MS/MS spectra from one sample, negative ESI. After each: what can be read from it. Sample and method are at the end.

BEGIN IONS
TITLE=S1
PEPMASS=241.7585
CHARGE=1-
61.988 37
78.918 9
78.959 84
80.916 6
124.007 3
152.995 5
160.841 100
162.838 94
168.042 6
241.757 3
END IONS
Likely inorganic or metal-containing ion. RT = 68 s Collision energy 35.

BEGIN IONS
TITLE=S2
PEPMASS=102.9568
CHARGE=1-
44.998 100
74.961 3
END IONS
Probably not a sample metabolite as such: salt cluster ion, CHO2ClNa-. RT = 62 s Collision energy 35.

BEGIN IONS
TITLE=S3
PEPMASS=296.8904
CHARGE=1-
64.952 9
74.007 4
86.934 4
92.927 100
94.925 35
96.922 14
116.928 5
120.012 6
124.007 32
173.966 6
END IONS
Likely inorganic or metal-containing ion. RT = 62 s Collision energy 35.

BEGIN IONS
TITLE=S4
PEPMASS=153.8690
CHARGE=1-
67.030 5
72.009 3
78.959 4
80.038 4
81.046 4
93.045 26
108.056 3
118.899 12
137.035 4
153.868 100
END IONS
Likely inorganic or metal-containing ion. A better scan would help confirm this. RT = 67 s Collision energy 35.

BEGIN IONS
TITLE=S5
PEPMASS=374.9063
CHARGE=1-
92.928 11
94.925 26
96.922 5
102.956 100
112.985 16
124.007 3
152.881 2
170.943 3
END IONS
Probably not a sample metabolite as such: salt cluster ion, C5H5O10ClNa5-. RT = 62 s Collision energy 35.

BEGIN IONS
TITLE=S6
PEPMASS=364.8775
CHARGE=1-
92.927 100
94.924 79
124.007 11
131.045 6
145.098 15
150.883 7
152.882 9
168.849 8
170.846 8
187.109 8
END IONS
Likely inorganic or metal-containing ion. RT = 62 s Collision energy 35.

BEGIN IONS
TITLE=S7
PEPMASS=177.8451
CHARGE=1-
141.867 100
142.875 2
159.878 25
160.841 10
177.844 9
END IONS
Likely inorganic or metal-containing ion. RT = 66 s Collision energy 35.

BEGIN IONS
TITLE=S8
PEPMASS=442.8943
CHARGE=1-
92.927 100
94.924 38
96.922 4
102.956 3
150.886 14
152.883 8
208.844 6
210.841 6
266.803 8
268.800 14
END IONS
Likely inorganic or metal-containing ion. RT = 62 s Collision energy 35.

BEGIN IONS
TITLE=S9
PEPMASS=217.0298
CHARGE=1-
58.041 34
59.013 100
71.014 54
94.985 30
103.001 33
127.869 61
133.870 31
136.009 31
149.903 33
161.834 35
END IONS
Likely inorganic or metal-containing ion. A better scan would help confirm this. RT = 64 s Collision energy 35.

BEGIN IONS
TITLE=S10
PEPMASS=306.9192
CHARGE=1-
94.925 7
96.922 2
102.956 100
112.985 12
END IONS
Likely inorganic or metal-containing ion. RT = 62 s Collision energy 35.

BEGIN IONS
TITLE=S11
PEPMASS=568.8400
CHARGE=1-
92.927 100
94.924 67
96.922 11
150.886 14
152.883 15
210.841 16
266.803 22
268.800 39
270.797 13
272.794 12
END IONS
Likely inorganic or metal-containing ion. RT = 63 s Collision energy 35.

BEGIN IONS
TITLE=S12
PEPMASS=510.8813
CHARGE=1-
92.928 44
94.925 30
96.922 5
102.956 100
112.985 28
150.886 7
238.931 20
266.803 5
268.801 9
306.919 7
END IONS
Likely inorganic or metal-containing ion. RT = 62 s Collision energy 35.

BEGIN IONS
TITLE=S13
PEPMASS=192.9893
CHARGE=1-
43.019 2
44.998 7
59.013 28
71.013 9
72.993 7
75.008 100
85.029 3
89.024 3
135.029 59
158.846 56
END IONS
Unknown. RT = 68 s Collision energy 35.

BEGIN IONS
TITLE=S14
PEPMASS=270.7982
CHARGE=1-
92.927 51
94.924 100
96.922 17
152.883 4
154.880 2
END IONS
Likely inorganic or metal-containing ion. RT = 64 s Collision energy 35.

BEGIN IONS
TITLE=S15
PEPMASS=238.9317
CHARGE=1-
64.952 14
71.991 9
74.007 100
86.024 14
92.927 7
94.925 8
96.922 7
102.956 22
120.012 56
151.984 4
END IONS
Probably not a sample metabolite as such: salt cluster ion, C3H3O6ClNa3-. A better scan would help confirm this. RT = 62 s Collision energy 35.

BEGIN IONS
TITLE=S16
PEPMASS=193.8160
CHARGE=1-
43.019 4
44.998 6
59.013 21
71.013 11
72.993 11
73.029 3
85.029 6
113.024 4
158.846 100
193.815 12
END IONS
Unassigned. RT = 65 s Collision energy 35.

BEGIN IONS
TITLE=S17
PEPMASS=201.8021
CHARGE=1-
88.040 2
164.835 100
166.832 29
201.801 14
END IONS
Likely inorganic or metal-containing ion. RT = 67 s Collision energy 35.

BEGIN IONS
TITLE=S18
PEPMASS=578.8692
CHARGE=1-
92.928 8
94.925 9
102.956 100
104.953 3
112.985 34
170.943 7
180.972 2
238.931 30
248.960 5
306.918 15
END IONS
Likely inorganic or metal-containing ion. RT = 61 s Collision energy 35.

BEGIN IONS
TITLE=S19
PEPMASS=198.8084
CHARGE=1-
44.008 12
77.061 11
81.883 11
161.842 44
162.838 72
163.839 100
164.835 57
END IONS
Likely inorganic or metal-containing ion. RT = 66 s Collision energy 35.

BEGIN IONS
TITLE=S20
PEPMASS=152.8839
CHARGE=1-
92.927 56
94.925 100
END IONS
Likely inorganic or metal-containing ion. RT = 66 s Collision energy 35.

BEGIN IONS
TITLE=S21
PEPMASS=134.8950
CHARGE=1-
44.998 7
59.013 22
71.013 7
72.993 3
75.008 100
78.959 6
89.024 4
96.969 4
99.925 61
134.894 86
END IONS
Likely inorganic or metal-containing ion. A better scan would help confirm this. RT = 68 s Collision energy 35.

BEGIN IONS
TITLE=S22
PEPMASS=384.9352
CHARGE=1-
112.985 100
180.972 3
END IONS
Probably not a sample metabolite as such: salt cluster ion, C6O6F9Na2-. RT = 61 s Collision energy 35.

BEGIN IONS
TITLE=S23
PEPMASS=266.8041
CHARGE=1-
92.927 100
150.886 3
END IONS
Probably not a sample metabolite as such: salt cluster ion, Cl5Na4-. RT = 65 s Collision energy 35.

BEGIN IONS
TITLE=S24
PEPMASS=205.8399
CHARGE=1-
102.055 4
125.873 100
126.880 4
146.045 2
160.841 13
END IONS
Likely inorganic or metal-containing ion. RT = 64 s Collision energy 35.

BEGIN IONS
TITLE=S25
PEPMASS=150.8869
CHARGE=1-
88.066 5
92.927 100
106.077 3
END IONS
Likely inorganic or metal-containing ion. RT = 66 s Collision energy 35.

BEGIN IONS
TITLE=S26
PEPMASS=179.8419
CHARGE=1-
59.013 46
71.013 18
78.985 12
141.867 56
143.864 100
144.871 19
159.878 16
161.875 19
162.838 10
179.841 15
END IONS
Likely inorganic or metal-containing ion. RT = 65 s Collision energy 35.

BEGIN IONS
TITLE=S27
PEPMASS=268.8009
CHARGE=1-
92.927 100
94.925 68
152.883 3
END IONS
Likely inorganic or metal-containing ion. RT = 63 s Collision energy 35.

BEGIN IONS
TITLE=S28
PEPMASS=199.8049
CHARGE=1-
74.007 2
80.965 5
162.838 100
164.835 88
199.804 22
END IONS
Likely inorganic or metal-containing ion. RT = 66 s Collision energy 35.

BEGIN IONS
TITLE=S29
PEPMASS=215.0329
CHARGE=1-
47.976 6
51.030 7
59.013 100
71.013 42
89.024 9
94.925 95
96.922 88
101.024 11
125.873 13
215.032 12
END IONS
Likely inorganic or metal-containing ion. RT = 63 s Collision energy 35.

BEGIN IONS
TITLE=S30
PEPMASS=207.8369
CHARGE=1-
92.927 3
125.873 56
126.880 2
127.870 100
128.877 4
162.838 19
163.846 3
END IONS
Likely inorganic or metal-containing ion. RT = 64 s Collision energy 35.

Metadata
Organism: Homo sapiens
Instrument: Thermo Orbitrap Fusion Lumos Tribrid
Material: bone marrow serum
Clinical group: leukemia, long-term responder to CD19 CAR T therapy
Method: reversed-phase negative
Treatment: CD19 CAR T cell therapy
Time: day 28 after CAR T infusion
Sample: outcome: Long-term responders
Project: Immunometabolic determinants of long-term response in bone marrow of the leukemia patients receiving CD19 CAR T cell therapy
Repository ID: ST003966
